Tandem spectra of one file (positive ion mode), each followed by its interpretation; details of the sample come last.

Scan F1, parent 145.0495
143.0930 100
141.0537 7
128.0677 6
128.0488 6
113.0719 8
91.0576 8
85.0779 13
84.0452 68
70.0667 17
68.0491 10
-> Low-mass fragments fit 84.0452 C4H6NO+, 68.0491 C4H6N+. Commonly read as 84.0452 (glutamate or glutamine fragment), though other structures fit. RT 4.2 min.

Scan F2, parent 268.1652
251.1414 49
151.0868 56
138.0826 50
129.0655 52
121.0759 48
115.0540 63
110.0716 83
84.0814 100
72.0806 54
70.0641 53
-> Tentative formulas, best first: C13H22N3O3+, score 0.89. Assuming C13H22N3O3+: fragments: 151.0868 C8H11N2O+, 129.0655 C5H9N2O2+, 121.0759 C7H9N2+, 115.0540 C9H7+, 110.0716 C5H8N3+, 84.0814 C5H10N+, 72.0806 C4H10N+. RT 4.2 min.

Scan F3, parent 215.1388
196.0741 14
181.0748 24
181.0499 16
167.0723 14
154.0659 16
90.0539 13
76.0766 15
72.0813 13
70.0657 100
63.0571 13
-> Ion C10H19N2O3+, likely [M+H]+ of C10H18N2O3; structure open. Confidence 0.82. RT 4.2 min.
Peak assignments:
  70.0657: C4H8N+ loss of C6H11NO3
  72.0813: C4H10N+ loss of C6H9NO3
  76.0766: C3H10NO+ loss of C7H9NO2

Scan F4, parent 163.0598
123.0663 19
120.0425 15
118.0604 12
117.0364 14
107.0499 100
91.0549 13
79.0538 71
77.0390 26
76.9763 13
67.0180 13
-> Ion formula probably C6H11O5+. RT 4.2 min.

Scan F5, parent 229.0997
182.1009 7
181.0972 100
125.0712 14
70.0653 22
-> [M+H]+ of C10H16N2O2S; a weak lead is cyclo(methionylpropyl), CSCCC1NC(=O)C2CCCN2C1=O or something close to it. Confidence 0.60. RT 4.3 min.
Peak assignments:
  70.0653: C4H8N+ loss of C6H9NO2S
  125.0712: C6H9N2O+ loss of C4H8OS
  181.0972: C9H13N2O2+ loss of CH4S
Chance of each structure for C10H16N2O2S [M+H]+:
  cyclo(methionylpropyl), CSCCC1NC(=O)C2CCCN2C1=O, p=0.60
  something else, p=0.40

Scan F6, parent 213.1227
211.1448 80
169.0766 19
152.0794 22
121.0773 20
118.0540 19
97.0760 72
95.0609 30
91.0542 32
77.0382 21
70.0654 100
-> Ion formula probably C10H17N2O3+. Confidence 0.61. RT 4.4 min.
Peak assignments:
  70.0654: C4H8N+ loss of C6H9NO3
  77.0382: C6H5+ loss of C4H12N2O3
  91.0542: C7H7+ loss of C3H10N2O3
  95.0609: C5H7N2+ loss of C5H10O3
  97.0760: C5H9N2+ loss of C5H8O3

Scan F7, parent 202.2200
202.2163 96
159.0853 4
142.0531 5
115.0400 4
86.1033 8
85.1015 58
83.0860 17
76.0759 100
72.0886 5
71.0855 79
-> No confident match or formula. RT 4.4 min.

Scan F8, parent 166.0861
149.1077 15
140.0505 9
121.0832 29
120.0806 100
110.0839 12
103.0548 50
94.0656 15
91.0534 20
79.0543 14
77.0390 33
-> Ion C9H12NO2+, likely [M+H]+ of C9H11NO2; structure open. Confidence 0.90. RT 4.6 min.
Peak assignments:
  77.0390: C6H5+ loss of C3H7NO2
  79.0543: C6H7+ loss of C3H5NO2
  91.0534: C7H7+ loss of C2H5NO2
  94.0656: C6H8N+ loss of C3H4O2
  103.0548: C8H7+ loss of CH5NO2
  120.0806: C8H10N+ loss of CH2O2

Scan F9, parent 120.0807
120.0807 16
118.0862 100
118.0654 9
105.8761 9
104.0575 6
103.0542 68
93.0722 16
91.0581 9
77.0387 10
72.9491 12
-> Composition C8H10N+; not identified further. Possibly formed in the source. Much of the strong signal is not assigned to this ion. RT 4.7 min.

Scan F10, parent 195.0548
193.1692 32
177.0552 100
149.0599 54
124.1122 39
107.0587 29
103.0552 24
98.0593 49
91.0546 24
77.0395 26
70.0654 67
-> Composition C12H7N2O+; not identified further. Another ion of the same compound would help confirm this. Much of the strong signal is not assigned to this ion. RT 4.7 min.

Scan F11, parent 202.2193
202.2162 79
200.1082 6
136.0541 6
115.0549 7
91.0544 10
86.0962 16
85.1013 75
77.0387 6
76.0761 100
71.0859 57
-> Unknown. RT 4.8 min.

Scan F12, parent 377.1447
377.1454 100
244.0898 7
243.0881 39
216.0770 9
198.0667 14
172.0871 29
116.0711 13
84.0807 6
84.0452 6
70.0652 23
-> [M+H]+ of C17H20N4O6; best candidate, uncertain: Riboflavin, Cc1cc2nc3c(=O)[nH]c(=O)nc-3n(CC(O)C(O)C(O)CO)c2cc1C. Likely class: Pteridines and derivatives. Confidence 0.61. RT 4.9 min.
Peak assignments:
  70.0652: C4H8N+
  84.0452: C4H6NO+
  84.0807: C5H10N+
  116.0711: C5H10NO2+
  172.0871: C10H10N3+
  198.0667: C11H8N3O+ loss of C6H13NO5
  216.0770: C11H10N3O2+ loss of C6H11NO4
  243.0881: C12H11N4O2+ loss of C5H10O4
  377.1454: C17H21N4O6+ (precursor)
Chance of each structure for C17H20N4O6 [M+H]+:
  Riboflavin, Cc1cc2nc3c(=O)[nH]c(=O)nc-3n(CC(O)C(O)C(O)CO)c2cc1C, p=0.61
  Cc1cc2nc(-c3nnco3)c(=O)n(CC(O)C(O)C(O)CO)c2cc1C, p=0.12
  Cc1cc2nc3[nH]c(=O)n(CC(O)C(O)C(O)CO)c(=O)c3nc2cc1C, p=0.12
  Cc1cccc2c1nc1c(=O)n(C)c(=O)nc-1n2CC(O)C(O)C(O)CO, p=0.05
  something else, p=0.10

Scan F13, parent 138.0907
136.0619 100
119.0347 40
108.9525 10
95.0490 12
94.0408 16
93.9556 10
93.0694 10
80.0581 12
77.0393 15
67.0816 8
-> Composition C8H12NO+; not identified further. Much of the strong signal is not assigned to this ion. RT 4.9 min.

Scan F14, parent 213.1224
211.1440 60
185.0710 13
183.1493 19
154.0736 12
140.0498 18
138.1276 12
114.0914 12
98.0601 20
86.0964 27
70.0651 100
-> Ion C10H17N2O3+, likely [M+H]+ of C10H16N2O3; structure open. Likely class: Carboxylic acids and derivatives. Confidence 0.77. RT 4.9 min.
Peak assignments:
  70.0651: C4H8N+ loss of C6H9NO3
  86.0964: C5H12N+ loss of C5H5NO3
  98.0601: C5H8NO+ loss of C5H9NO2
  114.0914: C6H12NO+ loss of C4H5NO2
  138.1276: C9H16N+ loss of CHNO3
  154.0736: C7H10N2O2+•

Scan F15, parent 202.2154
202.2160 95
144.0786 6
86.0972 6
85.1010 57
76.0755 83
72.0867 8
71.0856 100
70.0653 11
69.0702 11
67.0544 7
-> Ion C12H28NO+, likely [M+H]+ of C12H27NO; structure open. Confidence 0.85. RT 5.0 min.
Peak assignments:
  67.0544: C5H7+ loss of C7H21NO
  69.0702: C5H9+ loss of C7H19NO
  70.0653: C4H8N+ loss of C8H20O
  71.0856: C5H11+ loss of C7H17NO
  76.0755: C3H10NO+ loss of C9H18
  85.1010: C6H13+ loss of C6H15NO
  86.0972: C5H12N+ loss of C7H16O
  202.2160: C12H28NO+ (precursor)

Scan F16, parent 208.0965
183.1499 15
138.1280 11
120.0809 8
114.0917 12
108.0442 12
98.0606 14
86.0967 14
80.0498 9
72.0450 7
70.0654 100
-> Composition C11H14NO3+; not identified further. A better scan would help confirm this. Confidence 0.97. RT 5.0 min.
Peak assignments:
  70.0654: C4H8N+ loss of C7H6O3
  72.0450: C3H6NO+ loss of C8H8O2
  80.0498: C5H6N+ loss of C6H8O3
  98.0606: C5H8NO+ loss of C6H6O2
  108.0442: C6H6NO+ loss of C5H8O2
  120.0809: C8H10N+ loss of C3H4O3

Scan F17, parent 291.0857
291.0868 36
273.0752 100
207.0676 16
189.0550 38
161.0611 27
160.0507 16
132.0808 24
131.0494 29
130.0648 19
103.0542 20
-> Precursor loses H2O to 273.0752. Low-mass fragments fit 132.0808 C9H10N+, 130.0648 C9H8N+, 103.0542 C8H7+. Commonly read as 130.0648 (indole methylene), though other structures fit. RT 5.0 min.

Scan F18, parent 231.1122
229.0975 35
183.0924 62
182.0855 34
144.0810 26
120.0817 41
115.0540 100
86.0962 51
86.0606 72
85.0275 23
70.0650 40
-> Ion C13H15N2O2+, likely [M+H]+ of C13H14N2O2; structure open. Confidence 0.83. RT 5.0 min.
Peak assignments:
  70.0650: C4H8N+ loss of C9H7NO2
  85.0275: C4H5O2+ loss of C9H10N2
  86.0606: C4H8NO+ loss of C9H7NO
  115.0540: C9H7+ loss of C4H8N2O2
  120.0817: C8H10N+ loss of C5H5NO2
  144.0810: C10H10N+ loss of C3H5NO2
  183.0924: C12H11N2+ loss of CH4O2

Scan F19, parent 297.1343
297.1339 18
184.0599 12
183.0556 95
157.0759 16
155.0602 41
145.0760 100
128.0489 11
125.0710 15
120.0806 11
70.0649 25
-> [M+H]+ of C16H16N4O2; a weak lead is O=C1NC(Cc2ncnc3ccccc23)C(=O)N2CCCC12 or something close to it. Likely class: Carboxylic acids and derivatives. Confidence 0.61. RT 5.2 min.
Peak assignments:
  70.0649: C4H8N+
  120.0806: C8H10N+ loss of C8H7N3O2
  125.0710: C6H9N2O+ loss of C10H8N2O
  128.0489: C9H6N+ loss of C7H11N3O2
  145.0760: C9H9N2+ loss of C7H8N2O2
  155.0602: C10H7N2+ loss of C6H10N2O2
  157.0759: C10H9N2+ loss of C6H8N2O2
  183.0556: C11H7N2O+ loss of C5H10N2O
  297.1339: C16H17N4O2+ (precursor)
Chance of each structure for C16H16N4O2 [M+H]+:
  O=C1NC(Cc2ncnc3ccccc23)C(=O)N2CCCC12, p=0.61
  something else, p=0.39

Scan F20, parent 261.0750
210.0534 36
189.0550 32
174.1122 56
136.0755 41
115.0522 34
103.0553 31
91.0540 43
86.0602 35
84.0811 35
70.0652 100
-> Low-mass fragments fit 103.0553 C8H7+, 91.0540 C7H7+, 86.0602 C4H8NO+, 84.0811 C5H10N+, 70.0652 C4H8N+. Commonly read as 91.0540 (benzyl or tropylium), 84.0811 (lysine or pipecolate immonium), 70.0652 (proline immonium), though other structures fit. RT 5.2 min.

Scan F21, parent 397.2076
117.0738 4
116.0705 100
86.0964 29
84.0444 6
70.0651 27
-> Ion C18H29N4O6+, likely [M+H]+ of C18H28N4O6; structure open. Likely class: Polypeptides. Confidence 0.87. RT 5.3 min.
Peak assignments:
  70.0651: C4H8N+
  84.0444: C4H6NO+
  86.0964: C5H12N+
  116.0705: C5H10NO2+
Chance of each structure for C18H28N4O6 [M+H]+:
  CC(C)CC(NC(=O)CNC(=O)C1CCC(=O)N1)C(=O)N1CCCC1C(=O)O (in silico), p=0.14
  CCC(C)C(NC(=O)CNC(=O)C1CCC(=O)N1)C(=O)N1CCCC1C(=O)O (in silico), p=0.06
  something else, p=0.80

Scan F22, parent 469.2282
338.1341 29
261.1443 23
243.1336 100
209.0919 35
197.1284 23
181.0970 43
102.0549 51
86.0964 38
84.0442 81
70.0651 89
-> Ion C21H33N4O8+, likely [M+H]+ of C21H32N4O8; structure open. Likely class: Polypeptides. Confidence 0.85. RT 5.4 min.
Peak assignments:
  70.0651: C4H8N+
  84.0442: C4H6NO+
  86.0964: C5H12N+
  102.0549: C4H8NO2+
  181.0970: C9H13N2O2+
  197.1284: C10H17N2O2+
  209.0919: C10H13N2O3+
  243.1336: C11H19N2O4+
  261.1443: C11H21N2O5+
  338.1341: C15H20N3O6+ loss of C6H13NO2

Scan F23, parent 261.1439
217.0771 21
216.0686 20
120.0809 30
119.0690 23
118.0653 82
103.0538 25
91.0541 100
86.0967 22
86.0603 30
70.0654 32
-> Ion formula probably C11H21N2O5+. The call may need more than this one scan. Confidence 0.56. RT 5.4 min.
Peak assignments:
  70.0654: C4H8N+ loss of C7H13NO5
  86.0603: C4H8NO+ loss of C7H13NO4
  86.0967: C5H12N+ loss of C6H9NO5
  91.0541: C7H7+ loss of C4H14N2O5
  103.0538: C8H7+ loss of C3H14N2O5
  118.0653: C8H8N+ loss of C3H13NO5
  120.0809: C8H10N+ loss of C3H11NO5

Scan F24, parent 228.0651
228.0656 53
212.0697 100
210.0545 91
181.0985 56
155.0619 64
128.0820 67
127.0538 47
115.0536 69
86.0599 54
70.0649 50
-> Ion formula probably C13H10NO3+. RT 5.4 min.

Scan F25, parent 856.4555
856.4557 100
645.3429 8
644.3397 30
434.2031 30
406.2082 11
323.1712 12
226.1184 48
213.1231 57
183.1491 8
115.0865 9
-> Low-mass fragments fit 115.0865 C5H11N2O+. RT 5.4 min.

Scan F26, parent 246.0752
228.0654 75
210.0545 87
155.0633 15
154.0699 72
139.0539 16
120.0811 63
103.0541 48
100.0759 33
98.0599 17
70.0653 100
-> Ion C13H12NO4+, likely [M+H]+ of C13H11NO4; structure open. RT 5.4 min.

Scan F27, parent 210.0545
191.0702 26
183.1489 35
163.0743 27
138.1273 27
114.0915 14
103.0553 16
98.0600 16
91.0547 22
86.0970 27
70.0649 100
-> Ion formula probably C13H8NO2+. Another ion of the same compound would help confirm this. Much of the strong signal is not assigned to this ion. RT 5.4 min.

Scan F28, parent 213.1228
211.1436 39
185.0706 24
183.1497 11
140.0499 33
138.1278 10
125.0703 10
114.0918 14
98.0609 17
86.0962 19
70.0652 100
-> Ion C10H17N2O3+, likely [M+H]+ of C10H16N2O3; structure open. Likely class: Carboxylic acids and derivatives. Confidence 0.76. RT 5.5 min.
Peak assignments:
  70.0652: C4H8N+ loss of C6H9NO3
  86.0962: C5H12N+ loss of C5H5NO3
  98.0609: C5H8NO+ loss of C5H9NO2
  114.0918: C6H12NO+ loss of C4H5NO2
  125.0703: C6H9N2O+ loss of C4H8O2
  138.1278: C9H16N+ loss of CHNO3

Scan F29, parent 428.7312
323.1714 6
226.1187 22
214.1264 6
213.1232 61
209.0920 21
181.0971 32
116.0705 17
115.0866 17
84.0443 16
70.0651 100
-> Low-mass fragments fit 116.0705 C5H10NO2+, 115.0866 C5H11N2O+, 84.0443 C4H6NO+, 70.0651 C4H8N+. Commonly read as 84.0443 (glutamate or glutamine fragment), 70.0651 (proline immonium), though other structures fit. RT 5.5 min.

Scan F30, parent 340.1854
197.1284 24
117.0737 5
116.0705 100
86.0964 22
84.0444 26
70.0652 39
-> [M+H]+ of C16H25N3O5; a weak lead is CCC(C)C(NC(=O)C1CCC(=O)N1)C(=O)N1CCCC1C(=O)O or something close to it. Confidence 0.60. RT 5.5 min.
Peak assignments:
  70.0652: C4H8N+
  84.0444: C4H6NO+
  86.0964: C5H12N+
  116.0705: C5H10NO2+
  197.1284: C10H17N2O2+ loss of C6H9NO3
Chance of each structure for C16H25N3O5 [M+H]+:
  CCC(C)C(NC(=O)C1CCC(=O)N1)C(=O)N1CCCC1C(=O)O, p=0.60
  CC(C)CC(NC(=O)C1CCC(=O)N1)C(=O)N1CCCC1C(=O)O, p=0.11
  something else, p=0.29

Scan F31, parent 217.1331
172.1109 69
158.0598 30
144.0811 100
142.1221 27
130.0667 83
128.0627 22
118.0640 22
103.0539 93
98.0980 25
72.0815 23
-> Ion C13H17N2O+, likely [M+H]+ of C13H16N2O; structure open. Confidence 0.86. RT 5.5 min.
Peak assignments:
  72.0815: C4H10N+ loss of C9H7NO
  103.0539: C8H7+ loss of C5H10N2O
  128.0627: C10H8+•
  144.0811: C10H10N+ loss of C3H7NO
  158.0598: C10H8NO+ loss of C3H9N
Chance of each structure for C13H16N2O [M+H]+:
  Oxantel, CN1CCCN=C1C=Cc1cccc(O)c1, p=0.26
  3a,4,4-trimethyl-1,3-dihydroimidazo[1,2-a]indol-2-one, CC1(C)c2ccccc2N2CC(=O)NC21C, p=0.10
  2-anilinocyclohexene-1-carboxamide, NC(=O)C1=C(Nc2ccccc2)CCCC1, p=0.04
  something else, p=0.60

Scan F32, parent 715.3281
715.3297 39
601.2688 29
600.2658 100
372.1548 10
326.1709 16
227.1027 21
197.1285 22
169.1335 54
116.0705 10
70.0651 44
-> Ion formula probably C34H47N6O11+. Confidence 0.53. RT 5.6 min.
Peak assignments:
  70.0651: C4H8N+
  116.0705: C5H10NO2+
  169.1335: C9H17N2O+
  197.1285: C10H17N2O2+
  326.1709: C15H24N3O5+
  372.1548: C19H22N3O5+
  600.2658: C29H38N5O9+ loss of C5H9NO2
  715.3297: C34H47N6O11+ (precursor)

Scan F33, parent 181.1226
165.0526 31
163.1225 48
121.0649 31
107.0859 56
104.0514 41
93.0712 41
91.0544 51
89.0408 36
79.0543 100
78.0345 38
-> Low-mass fragments fit 107.0859 C8H11+, 91.0544 C7H7+, 79.0543 C6H7+. Commonly read as 91.0544 (benzyl or tropylium), though other structures fit. RT 5.6 min.

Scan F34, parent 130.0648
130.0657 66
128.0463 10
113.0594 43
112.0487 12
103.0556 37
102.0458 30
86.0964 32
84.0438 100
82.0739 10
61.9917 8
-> Ion formula probably C9H8N+. Much of the strong signal is not assigned to this ion. RT 5.7 min.

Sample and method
Organism or sample type: Penicillium citrinum
Instrument: impact II
Preparation in this study: Fungal extracts analyzed on a Bruker Impact II QTOF mass spectrometer.
Material: fungal extract
Data set: Set of Amazonian fungal strains part 3
